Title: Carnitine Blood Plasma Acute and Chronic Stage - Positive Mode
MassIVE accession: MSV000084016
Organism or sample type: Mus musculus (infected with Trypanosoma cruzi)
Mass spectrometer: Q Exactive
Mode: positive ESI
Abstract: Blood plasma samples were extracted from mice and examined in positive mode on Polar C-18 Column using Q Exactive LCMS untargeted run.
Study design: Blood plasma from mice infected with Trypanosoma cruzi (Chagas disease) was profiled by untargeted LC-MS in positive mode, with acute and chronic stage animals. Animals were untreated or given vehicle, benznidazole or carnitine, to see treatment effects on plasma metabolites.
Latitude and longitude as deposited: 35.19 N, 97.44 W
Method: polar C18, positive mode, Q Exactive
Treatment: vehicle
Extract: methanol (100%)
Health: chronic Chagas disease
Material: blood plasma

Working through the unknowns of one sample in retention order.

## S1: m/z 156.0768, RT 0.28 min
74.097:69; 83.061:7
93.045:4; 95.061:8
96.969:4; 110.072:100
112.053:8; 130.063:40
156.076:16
Best structure, with high confidence: histidine, NC(Cc1c[nH]cn1)C(=O)O (C6H9N3O2, [M+H]+).

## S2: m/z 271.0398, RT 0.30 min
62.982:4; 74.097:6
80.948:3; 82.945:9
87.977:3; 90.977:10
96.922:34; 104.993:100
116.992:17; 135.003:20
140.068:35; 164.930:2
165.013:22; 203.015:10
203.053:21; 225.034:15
Reads as inorganic or metal-containing ion. This scan alone may not settle the call.

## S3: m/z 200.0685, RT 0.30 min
55.935:7; 57.071:32 C4H9+ (loss of C3H6KNO3)
62.982:14; 71.086:18 C5H11+ (loss of C2H4KNO3)
72.081:4 C4H10N+ (loss of C3H5KO3); 74.097:7 C4H12N+ (loss of C3H3KO3)
98.976:10; 116.987:5
117.988:9; 128.951:14
129.102:8; 130.974:10
132.053:4; 140.068:32
140.995:93 C4H6KO3+ (loss of C3H9N); 146.961:7
158.997:6; 200.068:100 precursor
Ion C7H15KNO3+, likely [M+K]+ of C7H15NO3; structure open. This ion alone may not settle the call.

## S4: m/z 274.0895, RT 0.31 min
143.031:79 C4H8NaO4+ (loss of C5H9NO3); 154.047:100 C5H9NNaO3+ (loss of C4H8O4)
214.006:4; 230.100:6 C8H17NNaO5+ (loss of CO2)
238.068:2; 274.089:50 precursor
[M+Na]+ of C9H17NO7, probably CC(NC(C=O)C(O)C(O)C(O)CO)C(=O)O.
Ranked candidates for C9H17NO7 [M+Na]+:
  CC(NC(C=O)C(O)C(O)C(O)CO)C(=O)O 81%
  CC(NC1C(O)OC(CO)C(O)C1O)C(=O)O (in silico) 3%
  other 16%

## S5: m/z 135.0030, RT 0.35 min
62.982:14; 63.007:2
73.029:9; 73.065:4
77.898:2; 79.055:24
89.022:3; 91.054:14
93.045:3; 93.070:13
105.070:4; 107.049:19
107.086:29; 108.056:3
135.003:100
No confident match or formula.

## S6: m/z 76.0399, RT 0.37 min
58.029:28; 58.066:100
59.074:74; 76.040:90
Best ion formula, uncertain: C2H6NO2+. Some main peaks are unassigned, so the spectrum may be mixed.

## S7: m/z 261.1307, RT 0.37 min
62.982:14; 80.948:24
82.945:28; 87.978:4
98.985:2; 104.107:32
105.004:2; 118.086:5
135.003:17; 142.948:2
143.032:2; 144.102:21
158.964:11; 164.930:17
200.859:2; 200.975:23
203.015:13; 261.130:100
Ion formula C10H22NaO6+; adduct and structure open. This ion alone may not settle the call. Some main peaks are unassigned, so the spectrum may be mixed.

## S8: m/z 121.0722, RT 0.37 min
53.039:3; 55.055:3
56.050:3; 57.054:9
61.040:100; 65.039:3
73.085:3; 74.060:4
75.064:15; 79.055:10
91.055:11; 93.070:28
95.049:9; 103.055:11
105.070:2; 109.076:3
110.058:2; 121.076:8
Best ion formula, uncertain: C2H9N4O2+.

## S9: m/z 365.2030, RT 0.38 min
70.066:47 C4H8N+; 71.061:9 C3H7N2+
72.081:18 C4H10N+; 80.948:13
84.081:14 C5H10N+; 88.087:21 C3H10N3+
114.092:68 C6H12NO+; 156.113:7 C7H14N3O+
186.912:9; 191.040:38
191.076:8; 198.112:6 C10H16NO3+ (loss of C4H13N3O4)
201.171:100 C9H21N4O+ (loss of C5H8O6); 203.052:7
216.123:5 C10H18NO4+ (loss of C4H11N3O3); 245.160:16
321.213:13 C13H29N4O5+ (loss of CO2); 365.202:22 precursor
Best ion formula, uncertain: C14H29N4O7+. This ion alone may not settle the call.

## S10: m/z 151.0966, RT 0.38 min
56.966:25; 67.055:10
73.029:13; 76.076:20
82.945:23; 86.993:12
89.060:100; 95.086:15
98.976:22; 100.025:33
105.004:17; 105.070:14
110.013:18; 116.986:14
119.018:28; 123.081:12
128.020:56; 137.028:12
[M+H]+ of C6H14O4, probably Triethylene glycol, OCCOCCOCCO. Some main peaks are unassigned, so the spectrum may be mixed.

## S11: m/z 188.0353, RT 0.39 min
69.034:36 C4H5O+ (loss of CH6NNaO2S); 72.081:52 C4H10N+ (loss of CHNaO3S)
79.055:44; 82.066:15 C5H8N+ (loss of H3NaO3S)
84.045:12 C4H6NO+ (loss of CH5NaO2S); 86.061:40 C4H8NO+ (loss of CH3NaO2S)
90.948:13; 96.006:12 C2H3NNaO2+ (loss of C3H8OS)
100.076:27 C5H10NO+ (loss of HNaO2S); 107.086:31
114.055:33 C5H8NO2+ (loss of H3NaOS); 114.091:11
124.037:75 C4H7NNaO2+ (loss of CH4OS); 142.086:11
144.138:15; 164.908:72
164.985:37; 188.035:100 precursor
[M+Na]+ of C5H11NO3S, probably Methionine sulfoxide, C[S+]([O-])CCC(N)C(=O)O.
Ranked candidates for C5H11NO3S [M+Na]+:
  Methionine sulfoxide, C[S+]([O-])CCC(N)C(=O)O 77%
  other 23%

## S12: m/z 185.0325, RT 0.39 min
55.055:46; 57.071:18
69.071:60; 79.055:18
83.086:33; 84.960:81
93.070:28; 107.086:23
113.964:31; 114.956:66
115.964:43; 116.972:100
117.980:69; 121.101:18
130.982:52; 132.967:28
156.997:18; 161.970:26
Unassigned.

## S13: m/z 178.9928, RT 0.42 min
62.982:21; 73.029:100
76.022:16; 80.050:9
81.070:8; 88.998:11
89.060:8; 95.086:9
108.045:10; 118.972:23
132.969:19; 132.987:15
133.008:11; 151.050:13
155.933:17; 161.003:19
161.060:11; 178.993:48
Precursor loses CH2O2 to 132.987, C2H4O2 to 118.972.

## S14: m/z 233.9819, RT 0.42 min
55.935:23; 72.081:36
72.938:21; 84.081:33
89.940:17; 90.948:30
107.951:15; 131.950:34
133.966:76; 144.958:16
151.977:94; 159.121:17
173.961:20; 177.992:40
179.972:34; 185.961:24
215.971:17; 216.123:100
Reads as inorganic or metal-containing ion.

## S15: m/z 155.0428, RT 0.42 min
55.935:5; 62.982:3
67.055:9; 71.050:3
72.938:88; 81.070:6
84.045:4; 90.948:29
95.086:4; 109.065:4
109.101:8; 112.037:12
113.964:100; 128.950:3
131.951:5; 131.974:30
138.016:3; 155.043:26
Best ion formula, uncertain: C4H8N2NaO3+. Some main peaks are unassigned, so the spectrum may be mixed.

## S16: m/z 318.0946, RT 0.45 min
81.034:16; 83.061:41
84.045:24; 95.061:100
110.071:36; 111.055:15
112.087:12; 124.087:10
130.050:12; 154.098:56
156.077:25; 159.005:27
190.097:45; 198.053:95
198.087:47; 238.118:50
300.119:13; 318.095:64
Best ion formula, uncertain: C11H21KNO7+. This ion alone may not settle the call.

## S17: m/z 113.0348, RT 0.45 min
67.055:1; 69.034:3
70.029:40 C3H4NO+ (loss of HNCO); 95.024:3 C4H3N2O+ (loss of H2O)
96.008:25 C4H2NO2+ (loss of NH3); 113.035:100 precursor
[M+H]+ of C4H4N2O2, probably Uracil, O=c1cc[nH]c(=O)[nH]1. Likely class: Diazines.
Ranked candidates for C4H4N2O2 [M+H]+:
  Uracil, O=c1cc[nH]c(=O)[nH]1 79%
  other 21%

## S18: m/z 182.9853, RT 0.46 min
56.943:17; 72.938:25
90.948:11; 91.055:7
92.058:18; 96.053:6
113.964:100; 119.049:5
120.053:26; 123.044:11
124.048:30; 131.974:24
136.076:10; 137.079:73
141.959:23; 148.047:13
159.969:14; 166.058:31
Reads as iron adduct ion (FeC5H7N2O2+). This scan alone may not settle the call.

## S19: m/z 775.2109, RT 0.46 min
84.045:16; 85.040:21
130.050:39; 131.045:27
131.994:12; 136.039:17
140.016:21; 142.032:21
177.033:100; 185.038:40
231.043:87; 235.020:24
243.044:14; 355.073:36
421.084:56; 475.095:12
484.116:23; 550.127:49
Fragments with one fitting formula: 130.050 C5H8NO3+, 85.040 C3H5N2O+, 84.045 C4H6NO+. Often a marker: 84.045 (glutamate or glutamine fragment); isomers are possible.

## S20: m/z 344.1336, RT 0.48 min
69.034:8 C4H5O+; 87.032:6
95.049:5 C6H7O+; 97.029:10 C5H5O2+
107.049:14 C7H7O+; 119.049:17 C8H7O+
121.065:6 C8H9O+; 123.044:26 C7H7O2+
127.039:6 C6H7O3+; 136.076:24 C8H10NO+
147.044:10 C9H7O2+ (loss of C6H15NO6); 148.076:26 C9H10NO+ (loss of C6H12O7)
165.055:20 C9H9O3+ (loss of C6H13NO5); 182.081:16 C9H12NO3+ (loss of C6H10O5)
194.081:6 C10H12NO3+ (loss of C5H10O5); 280.117:25
308.112:33; 326.123:100 C15H20NO7+ (loss of H2O)
Likely N-Fructosyl tyrosine, O=C(O)C(Cc1ccc(O)cc1)NCC1(O)OC(CO)C(O)C1O or a close isomer (C15H21NO8, [M+H]+). Likely class: Carboxylic acids and derivatives.
Ranked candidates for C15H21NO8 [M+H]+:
  N-(1-deoxy-fructopyranos-1-yl)-tyrosine betaine, O=C(O)C(Cc1ccc(O)cc1)NCC1(O)OCC(O)C(O)C1O 18%
  N-Fructosyl tyrosine, O=C(O)C(Cc1ccc(O)cc1)NCC1(O)OC(CO)C(O)C1O 17%
  O=C(O)C(Cc1ccc(O)cc1)NCC(=O)C(O)C(O)C(O)CO 3%
  other 62%

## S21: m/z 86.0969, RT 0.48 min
56.050:6 C3H6N+ (loss of C2H6); 57.058:22
58.066:8 C3H8N+ (loss of C2H4); 67.055:3
69.070:97 C5H9+ (loss of NH3); 86.097:100 precursor
Ion C5H12N+, likely [M+H]+ of C5H11N; structure open.

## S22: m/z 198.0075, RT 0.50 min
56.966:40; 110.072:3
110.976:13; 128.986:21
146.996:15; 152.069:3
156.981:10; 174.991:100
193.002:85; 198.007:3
Reads as calcium adduct ion (CaC6H8NO4+).

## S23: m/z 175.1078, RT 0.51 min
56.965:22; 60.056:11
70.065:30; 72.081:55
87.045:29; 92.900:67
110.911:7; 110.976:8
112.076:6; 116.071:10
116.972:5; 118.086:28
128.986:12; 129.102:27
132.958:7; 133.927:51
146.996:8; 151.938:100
Tentatively Gly-Val, CC(C)C(NC(=O)CN)C(=O)O or a related isomer (C7H14N2O3, [M+H]+). Some main peaks are unassigned, so the spectrum may be mixed.

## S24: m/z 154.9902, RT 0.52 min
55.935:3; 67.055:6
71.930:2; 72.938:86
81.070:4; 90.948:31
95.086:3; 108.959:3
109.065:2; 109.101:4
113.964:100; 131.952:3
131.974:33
Reads as inorganic or metal-containing ion.

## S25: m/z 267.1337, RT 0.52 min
60.045:5 C2H6NO+; 67.055:6 C5H7+
69.070:1; 74.024:2
84.081:63 C5H10N+ (loss of C8H9NO4); 85.065:6 C5H9O+ (loss of C8H10N2O3)
86.097:5 C5H12N+ (loss of C8H7NO4); 96.045:20 C5H6NO+ (loss of C8H13NO3)
102.092:2; 110.097:2
126.091:8 C7H12NO+ (loss of C6H7NO3); 130.086:21 C6H12NO2+ (loss of C7H7NO2)
154.086:2; 172.097:3 C8H14NO3+ (loss of C5H5NO)
180.102:1; 181.009:2
225.123:2; 267.134:100 precursor
Ion C13H19N2O4+, likely [M+H]+ of C13H18N2O4; structure open. Likely class: Carboxylic acids and derivatives.
Ranked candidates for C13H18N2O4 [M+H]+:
  CC(=O)NC(CCCCn1ccc(=O)cc1)C(=O)O (in silico) 12%
  CC(=O)NC(CCCC[n+]1cccc(O)c1)C(=O)[O-] (in silico) 3%
  other 85%
